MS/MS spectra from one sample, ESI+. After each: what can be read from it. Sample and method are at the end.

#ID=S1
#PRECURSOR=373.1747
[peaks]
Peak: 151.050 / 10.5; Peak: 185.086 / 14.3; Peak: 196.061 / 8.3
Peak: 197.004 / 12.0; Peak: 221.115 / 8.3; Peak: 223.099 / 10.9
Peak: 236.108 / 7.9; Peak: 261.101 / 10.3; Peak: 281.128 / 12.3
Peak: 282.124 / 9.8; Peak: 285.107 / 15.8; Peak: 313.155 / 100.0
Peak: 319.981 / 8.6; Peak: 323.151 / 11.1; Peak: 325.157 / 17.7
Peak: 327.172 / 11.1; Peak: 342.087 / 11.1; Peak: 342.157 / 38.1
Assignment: Ion C20H25N2O5+, likely [M+H]+ of C20H24N2O5; structure open. (p = 0.77). RT = 2.4 min.
Assigned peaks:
- 151.050: C7H7N2O2+
- 196.061: C9H10NO4+
- 221.115: C8H17N2O5+
- 223.099: C15H13NO+•
- 236.108: C16H14NO+
- 261.101: C17H13N2O+
- 281.128: C17H17N2O2+ (C3H8O3 lost)
- 313.155: C18H21N2O3+ (C2H4O2 lost)
- 325.157: C19H21N2O3+ (CH4O2 lost)
- 327.172: C19H23N2O3+ (CH2O2 lost)
- 342.157: C19H22N2O4+•

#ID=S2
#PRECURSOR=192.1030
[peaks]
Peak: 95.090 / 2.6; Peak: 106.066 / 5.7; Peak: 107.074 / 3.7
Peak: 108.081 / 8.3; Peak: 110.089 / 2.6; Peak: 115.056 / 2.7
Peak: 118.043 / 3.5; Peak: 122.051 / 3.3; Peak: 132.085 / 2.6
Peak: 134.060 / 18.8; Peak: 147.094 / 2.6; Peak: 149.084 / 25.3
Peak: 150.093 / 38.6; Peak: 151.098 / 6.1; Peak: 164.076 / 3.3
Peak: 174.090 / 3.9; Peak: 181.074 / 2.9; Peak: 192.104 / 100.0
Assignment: Losses from the precursor: C2H2O to 150.093. Fragments with one fitting formula: 108.081 C7H10N+, 106.066 C7H8N+. RT = 2.4 min

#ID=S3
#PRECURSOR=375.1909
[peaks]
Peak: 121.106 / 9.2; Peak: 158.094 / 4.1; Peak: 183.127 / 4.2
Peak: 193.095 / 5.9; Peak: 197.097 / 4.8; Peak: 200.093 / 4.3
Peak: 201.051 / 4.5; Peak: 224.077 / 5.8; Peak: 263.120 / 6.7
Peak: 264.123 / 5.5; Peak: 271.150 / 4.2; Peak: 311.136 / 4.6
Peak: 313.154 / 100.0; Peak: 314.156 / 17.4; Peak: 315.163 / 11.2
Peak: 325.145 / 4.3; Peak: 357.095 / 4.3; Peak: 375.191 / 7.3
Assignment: Ion C20H27N2O5+, likely [M+H]+ of C20H26N2O5; structure open. (p = 0.76). RT = 2.4 min.
Assigned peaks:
- 197.097: C14H13O+
- 200.093: C9H14NO4+
- 201.051: C7H9N2O5+
- 263.120: C17H15N2O+
- 264.123: C14H18NO4+
- 313.154: C18H21N2O3+ (C2H6O2 lost)
- 375.191: precursor

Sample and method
Source: Trachymyrmex septentrionalis fungus garden (with Leucoagaricus fungus)
Acquired on: maXis
Health: healthy
Latitude and longitude as deposited: 34.68 N, 78.60 W
Method: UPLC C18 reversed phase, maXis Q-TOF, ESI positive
Setting: North Carolina (colony collection site)
Extract: dichloromethane-methanol 2:1
Material: fungus garden
Title: Fungus-growing T. septentrionalis Gardens Extracts LC-MS/MS
MassIVE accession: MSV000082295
